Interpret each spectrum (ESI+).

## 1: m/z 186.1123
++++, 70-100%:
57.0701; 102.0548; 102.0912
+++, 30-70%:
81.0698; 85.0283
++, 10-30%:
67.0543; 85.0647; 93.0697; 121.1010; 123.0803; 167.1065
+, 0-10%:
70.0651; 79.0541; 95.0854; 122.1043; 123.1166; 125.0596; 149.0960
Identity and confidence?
Ion C9H16NO3+, likely [M+H]+ of C9H15NO3; structure open. RT 1.4 min.
Chance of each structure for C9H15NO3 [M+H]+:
CC(=O)CC(=O)NC(=O)CC(C)C (in silico): 0.07
2-methyl-N-(3-oxobutanoyl)butanamide, CCC(C)C(=O)NC(=O)CC(C)=O: 0.06
N-(3-oxobutanoyl)pentanamide, CCCCC(=O)NC(=O)CC(C)=O: 0.04
other: 0.83
Peak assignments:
57.0701 C4H9+
67.0543 C5H7+
70.0651 C4H8N+
79.0541 C6H7+
81.0698 C6H9+
85.0283 C4H5O2+
85.0647 C5H9O+
93.0697 C7H9+ (loss of C2H7NO3)
95.0854 C7H11+ (loss of C2H5NO3)
102.0548 C4H8NO2+ (loss of C5H8O)
102.0912 C5H12NO+ (loss of C4H4O2)
123.0803 C8H11O+ (loss of CH5NO2)
125.0596 C7H9O2+ (loss of C2H7NO)

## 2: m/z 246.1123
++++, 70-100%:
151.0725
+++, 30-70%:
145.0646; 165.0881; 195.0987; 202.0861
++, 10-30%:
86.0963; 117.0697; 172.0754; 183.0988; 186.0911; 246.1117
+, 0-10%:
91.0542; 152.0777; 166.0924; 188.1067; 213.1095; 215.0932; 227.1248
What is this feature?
Best ion formula, uncertain: C14H16NO3+. Much of the strong signal is not assigned to this ion. RT 1.4 min.

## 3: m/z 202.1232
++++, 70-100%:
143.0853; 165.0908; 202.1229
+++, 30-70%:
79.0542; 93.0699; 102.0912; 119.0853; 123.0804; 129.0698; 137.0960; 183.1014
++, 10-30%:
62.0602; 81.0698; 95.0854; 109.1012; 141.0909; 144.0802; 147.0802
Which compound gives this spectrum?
Best ion formula, uncertain: C13H16NO+. RT 1.4 min.
Peak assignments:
62.0602 C2H8NO+
79.0542 C6H7+
81.0698 C6H9+
93.0699 C7H9+
95.0854 C7H11+
102.0912 C5H12NO+
109.1012 C8H13+ (loss of C5H3NO)
119.0853 C9H11+ (loss of C4H5NO)
123.0804 C8H11O+ (loss of C5H5N)
129.0698 C10H9+ (loss of C3H7NO)
137.0960 C9H13O+ (loss of C4H3N)
143.0853 C11H11+ (loss of C2H5NO)
144.0802 C10H10N+ (loss of C3H6O)
147.0802 C10H11O+ (loss of C3H5N)
202.1229 C13H16NO+ (precursor)

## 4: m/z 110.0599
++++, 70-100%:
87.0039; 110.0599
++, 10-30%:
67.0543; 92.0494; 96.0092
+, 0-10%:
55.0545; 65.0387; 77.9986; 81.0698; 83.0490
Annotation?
Ion C6H8NO+, likely [M+H]+ of C6H7NO; structure open. RT 1.2 min.

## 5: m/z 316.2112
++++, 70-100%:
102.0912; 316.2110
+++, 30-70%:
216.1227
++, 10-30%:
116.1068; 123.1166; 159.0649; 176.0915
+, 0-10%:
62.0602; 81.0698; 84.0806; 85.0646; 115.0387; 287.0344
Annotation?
[M+H]+ of C16H29NO5; best candidate, uncertain: COC(=O)CCC(=O)OCCN1C(C)(C)CC(O)CC1(C)C. Likely class: Fatty Acyls. RT 1.5 min.
Chance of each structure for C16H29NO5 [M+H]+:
COC(=O)CCC(=O)OCCN1C(C)(C)CC(O)CC1(C)C: 0.61
C=C(CC(=O)OC)OOCCN1C(C)(C)CC(O)CC1(C)C: 0.07
COC(=O)CCC(=O)OCCN1C(C)(C)CCC(O)C1(C)C: 0.05
other: 0.27
Peak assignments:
62.0602 C2H8NO+
81.0698 C6H9+
84.0806 C5H10N+
85.0646 C5H9O+
102.0912 C5H12NO+
115.0387 C5H7O3+
116.1068 C6H14NO+
123.1166 C9H15+
159.0649 C7H11O4+
176.0915 C7H14NO4+
216.1227 C10H18NO4+
316.2110 C16H30NO5+ (precursor)

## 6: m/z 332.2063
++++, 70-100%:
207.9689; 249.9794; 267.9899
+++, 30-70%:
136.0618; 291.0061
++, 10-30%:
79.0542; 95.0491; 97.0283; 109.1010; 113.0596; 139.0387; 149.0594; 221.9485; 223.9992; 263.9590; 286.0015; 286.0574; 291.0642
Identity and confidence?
Best ion formula, uncertain: C16H30NO6+. A better scan would help confirm this. Much of the strong signal is not assigned to this ion. RT 1.3 min.

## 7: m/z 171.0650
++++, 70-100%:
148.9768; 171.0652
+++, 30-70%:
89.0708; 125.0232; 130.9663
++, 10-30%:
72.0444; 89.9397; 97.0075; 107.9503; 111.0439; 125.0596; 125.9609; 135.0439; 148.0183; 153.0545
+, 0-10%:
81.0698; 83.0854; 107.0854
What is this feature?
Best ion formula, uncertain: C8H11O4+. RT 1.4 min.

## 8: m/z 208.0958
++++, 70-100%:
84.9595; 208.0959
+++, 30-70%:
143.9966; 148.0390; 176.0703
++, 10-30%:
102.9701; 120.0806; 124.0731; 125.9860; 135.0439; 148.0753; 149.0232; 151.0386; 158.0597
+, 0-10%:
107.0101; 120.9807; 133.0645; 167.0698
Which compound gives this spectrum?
Ion C11H14NO3+, likely [M+H]+ of C11H13NO3; structure open. A better scan would help confirm this. RT 1.5 min.
Peak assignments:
120.0806 C8H10N+ (loss of C3H4O3)
133.0645 C9H9O+ (loss of C2H5NO2)
135.0439 C8H7O2+ (loss of C3H7NO)
148.0390 C8H6NO2+ (loss of C3H8O)
148.0753 C9H10NO+ (loss of C2H4O2)
149.0232 C8H5O3+ (loss of C3H9N)
151.0386 C8H7O3+ (loss of C3H7N)
158.0597 C10H8NO+ (loss of CH6O2)
167.0698 C9H11O3+ (loss of C2H3N)
176.0703 C10H10NO2+ (loss of CH4O)
208.0959 C11H14NO3+ (precursor)

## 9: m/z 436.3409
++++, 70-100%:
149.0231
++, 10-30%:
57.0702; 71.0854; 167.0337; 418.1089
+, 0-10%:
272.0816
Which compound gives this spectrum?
Ion C26H46NO4+, likely [M+NH4]+ of C26H42O4; structure open. Likely class: Benzene and substituted derivatives. RT 1.4 min.
Chance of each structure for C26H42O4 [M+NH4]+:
Dinonyl phthalate, CCCCCCCCCOC(=O)c1ccccc1C(=O)OCCCCCCCCC: 0.11
Octyl decyl phthalate, CCCCCCCCCCOC(=O)c1ccccc1C(=O)OCCCCCCCC: 0.05
1-O-heptyl 2-O-undecyl benzene-1,2-dicarboxylate, CCCCCCCCCCCOC(=O)c1ccccc1C(=O)OCCCCCCC: 0.04
bis(2-ethylheptyl) benzene-1,2-dicarboxylate, CCCCCC(CC)COC(=O)c1ccccc1C(=O)OCC(CC)CCCCC: 0.03
other: 0.77
Peak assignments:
57.0702 C4H9+
71.0854 C5H11+
149.0231 C8H5O3+
167.0337 C8H7O4+

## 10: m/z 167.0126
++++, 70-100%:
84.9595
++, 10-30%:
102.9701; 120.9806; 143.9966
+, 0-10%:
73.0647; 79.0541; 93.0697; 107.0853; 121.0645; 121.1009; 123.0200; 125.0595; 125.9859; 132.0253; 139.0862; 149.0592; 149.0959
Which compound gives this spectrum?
Likely inorganic or metal-containing ion. RT 1.5 min.

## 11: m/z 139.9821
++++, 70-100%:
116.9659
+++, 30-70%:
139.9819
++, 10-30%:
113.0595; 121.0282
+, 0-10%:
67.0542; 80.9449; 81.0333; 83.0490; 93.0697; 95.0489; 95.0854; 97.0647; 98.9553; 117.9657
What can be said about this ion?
Not annotated. RT 1.5 min.

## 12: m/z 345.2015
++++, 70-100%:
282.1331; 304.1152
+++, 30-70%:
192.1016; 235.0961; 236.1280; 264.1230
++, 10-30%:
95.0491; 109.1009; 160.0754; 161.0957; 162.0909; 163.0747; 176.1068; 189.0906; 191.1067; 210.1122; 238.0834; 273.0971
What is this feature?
Best ion formula, uncertain: C16H29N2O6+. Another ion of the same compound would help confirm this. RT 1.4 min.
Peak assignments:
95.0491 C6H7O+
109.1009 C8H13+
160.0754 C10H10NO+
161.0957 C11H13O+
162.0909 C10H12NO+
163.0747 C10H11O2+
176.1068 C11H14NO+
189.0906 C12H13O2+
210.1122 C11H16NO3+
235.0961 C13H15O4+
236.1280 C13H18NO3+
264.1230 C14H18NO4+ (loss of C2H11NO2)
282.1331 C14H20NO5+ (loss of C2H9NO)

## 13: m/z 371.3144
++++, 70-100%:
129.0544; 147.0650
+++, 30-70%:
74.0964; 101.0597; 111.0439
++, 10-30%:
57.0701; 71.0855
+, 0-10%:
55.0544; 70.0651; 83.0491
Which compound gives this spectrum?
[M+H]+ of C22H42O4, probably Di(2-ethylhexyl) adipate, CCCCC(CC)COC(=O)CCCCC(=O)OCC(CC)CCCC. Likely class: Fatty Acyls. RT 1.2 min.
Chance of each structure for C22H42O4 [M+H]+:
Di(2-ethylhexyl) adipate, CCCCC(CC)COC(=O)CCCCC(=O)OCC(CC)CCCC: 0.88
other: 0.12
Peak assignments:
55.0544 C4H7+
57.0701 C4H9+ (piece *CCCC)
71.0855 C5H11+
83.0491 C5H7O+
101.0597 C5H9O2+
111.0439 C6H7O2+
129.0544 C6H9O3+
147.0650 C6H11O4+

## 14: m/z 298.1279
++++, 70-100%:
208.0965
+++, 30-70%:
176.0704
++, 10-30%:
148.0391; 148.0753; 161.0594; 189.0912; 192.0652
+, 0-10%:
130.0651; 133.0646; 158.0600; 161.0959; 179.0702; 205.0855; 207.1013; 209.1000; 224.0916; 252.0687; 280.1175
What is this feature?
[M+H]+ of C14H19NO6; best candidate, uncertain: Triticone E, CCC=C1C=CC(=O)C(O)C12C(=O)N(OC)C(C)(O)C2O. RT 1.2 min.
Chance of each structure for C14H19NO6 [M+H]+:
Triticone E, CCC=C1C=CC(=O)C(O)C12C(=O)N(OC)C(C)(O)C2O: 0.52
other: 0.48
Peak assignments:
130.0651 C9H8N+
133.0646 C9H9O+
148.0391 C8H6NO2+
148.0753 C9H10NO+
158.0600 C10H8NO+
161.0594 C10H9O2+
161.0959 C11H13O+
176.0704 C10H10NO2+
179.0702 C10H11O3+
189.0912 C12H13O2+
192.0652 C10H10NO3+
205.0855 C12H13O3+ (loss of C2H7NO3)
207.1013 C12H15O3+ (loss of C2H5NO3)
208.0965 C11H14NO3+ (loss of C3H6O3)
224.0916 C11H14NO4+ (loss of C3H6O2)
280.1175 C14H18NO5+ (loss of H2O)

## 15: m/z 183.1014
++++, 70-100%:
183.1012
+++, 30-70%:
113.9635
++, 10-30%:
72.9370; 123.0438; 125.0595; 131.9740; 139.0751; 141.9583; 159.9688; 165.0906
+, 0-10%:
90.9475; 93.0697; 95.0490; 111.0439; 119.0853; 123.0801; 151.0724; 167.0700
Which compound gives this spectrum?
Ion C10H15O3+, likely [M+H]+ of C10H14O3; structure open. RT 1.5 min.

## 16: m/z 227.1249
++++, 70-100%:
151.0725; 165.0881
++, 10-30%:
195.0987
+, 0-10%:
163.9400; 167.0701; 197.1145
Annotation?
Best ion formula, uncertain: C8H15N6O2+. Another ion of the same compound would help confirm this. RT 1.6 min.
Peak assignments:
165.0881 C6H9N6+ (loss of C2H6O2)
195.0987 C7H11N6O+ (loss of CH4O)
197.1145 C7H13N6O+ (loss of CH2O)

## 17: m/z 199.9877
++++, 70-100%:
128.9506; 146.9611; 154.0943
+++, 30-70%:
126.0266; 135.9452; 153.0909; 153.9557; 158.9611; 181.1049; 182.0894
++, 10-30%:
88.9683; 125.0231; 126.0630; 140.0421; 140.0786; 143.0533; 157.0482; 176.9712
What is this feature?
Probably not a sample metabolite as such: iron adduct ion, FeC5H8N2O3+. A better scan would help confirm this. RT 1.3 min.

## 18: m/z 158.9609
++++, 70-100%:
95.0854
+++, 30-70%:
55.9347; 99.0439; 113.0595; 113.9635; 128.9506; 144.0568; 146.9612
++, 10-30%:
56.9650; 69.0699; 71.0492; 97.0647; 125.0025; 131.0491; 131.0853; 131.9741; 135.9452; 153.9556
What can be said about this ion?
Probably not a sample metabolite as such: iron adduct ion, FeC3H5NO3+. RT 1.2 min.

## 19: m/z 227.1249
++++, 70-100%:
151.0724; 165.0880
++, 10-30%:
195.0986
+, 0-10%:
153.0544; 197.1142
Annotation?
Neutral losses: CH4O to 195.0986. RT 1.2 min.

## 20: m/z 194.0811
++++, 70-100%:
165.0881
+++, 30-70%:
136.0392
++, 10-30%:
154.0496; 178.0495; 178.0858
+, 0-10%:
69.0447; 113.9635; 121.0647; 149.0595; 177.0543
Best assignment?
Best ion formula, uncertain: C10H12NO3+. A better scan would help confirm this. Much of the strong signal is not assigned to this ion. RT 1.4 min.

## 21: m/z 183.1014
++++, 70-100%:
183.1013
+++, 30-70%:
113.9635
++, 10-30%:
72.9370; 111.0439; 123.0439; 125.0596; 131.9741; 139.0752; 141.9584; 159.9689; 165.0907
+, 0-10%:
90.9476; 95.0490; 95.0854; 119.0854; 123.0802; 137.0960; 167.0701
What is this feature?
Ion C10H15O3+, likely [M+H]+ of C10H14O3; structure open. RT 1.2 min.

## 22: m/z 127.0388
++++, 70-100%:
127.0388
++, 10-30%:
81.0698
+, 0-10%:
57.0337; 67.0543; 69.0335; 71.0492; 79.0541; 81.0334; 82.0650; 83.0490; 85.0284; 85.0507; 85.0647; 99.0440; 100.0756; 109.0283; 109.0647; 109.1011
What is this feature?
Composition C6H7O3+; not identified further. RT 1.2 min.

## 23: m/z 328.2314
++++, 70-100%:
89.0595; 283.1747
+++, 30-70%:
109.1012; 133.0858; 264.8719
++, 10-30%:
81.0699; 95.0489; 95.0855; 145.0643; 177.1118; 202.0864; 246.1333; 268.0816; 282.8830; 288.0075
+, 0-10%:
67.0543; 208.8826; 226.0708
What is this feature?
Neutral losses: C2H7N to 283.1747. Fragments with one fitting formula: 109.1012 C8H13+, 95.0855 C7H11+, 95.0489 C6H7O+, 89.0595 C4H9O2+, 81.0699 C6H9+, 67.0543 C5H7+. RT 1.5 min.

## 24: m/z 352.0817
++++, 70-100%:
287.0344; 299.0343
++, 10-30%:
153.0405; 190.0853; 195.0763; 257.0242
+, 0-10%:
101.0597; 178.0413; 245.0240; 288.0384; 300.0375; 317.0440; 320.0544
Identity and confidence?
[M+NH4]+ of C13H16Cl2N2O4; best candidate, uncertain: CC(=O)Nc1ccc(C(O)C(CO)NC(=O)C(Cl)Cl)cc1. Likely class: Benzene and substituted derivatives. RT 1.5 min.
Chance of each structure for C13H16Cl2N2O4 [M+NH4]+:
CC(=O)Nc1ccc(C(O)C(CO)NC(=O)C(Cl)Cl)cc1: 0.65
CC(=O)Nc1cccc(C(O)C(CO)NC(=O)C(Cl)Cl)c1 (in silico): 0.03
other: 0.32
Peak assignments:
101.0597 C5H9O2+
178.0413 C10H9ClN+
190.0853 C11H12NO2+
195.0763 C9H11N2O3+
245.0240 C10H11Cl2N2O+
257.0242 C11H11Cl2N2O+ (loss of C2H9NO3)
287.0344 C12H13Cl2N2O2+ (loss of CH7NO2)
299.0343 C13H13Cl2N2O2+ (loss of 2 H2O + NH3)
317.0440 C13H15Cl2N2O3+ (loss of H2O + NH3)

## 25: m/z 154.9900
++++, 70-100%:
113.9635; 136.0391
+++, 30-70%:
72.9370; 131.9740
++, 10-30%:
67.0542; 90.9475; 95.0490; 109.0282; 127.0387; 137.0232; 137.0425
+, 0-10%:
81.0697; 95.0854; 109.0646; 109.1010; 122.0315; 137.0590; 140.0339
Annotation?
Probably not a sample metabolite as such: iron adduct ion, FeC4H7N2O+. RT 1.2 min.

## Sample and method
Organism or sample type: Alternaria
Instrument: Q Exactive
Preparation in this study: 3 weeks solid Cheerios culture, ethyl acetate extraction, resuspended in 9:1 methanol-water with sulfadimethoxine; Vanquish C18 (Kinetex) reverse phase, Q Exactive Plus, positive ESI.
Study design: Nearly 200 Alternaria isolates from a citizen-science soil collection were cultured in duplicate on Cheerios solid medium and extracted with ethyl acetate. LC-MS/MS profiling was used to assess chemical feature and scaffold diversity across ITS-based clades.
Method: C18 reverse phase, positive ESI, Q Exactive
Extract: ethyl acetate
Material: fungal culture extract
Time: 3 weeks
Study: Chemical and Genetic Fungal Diversity
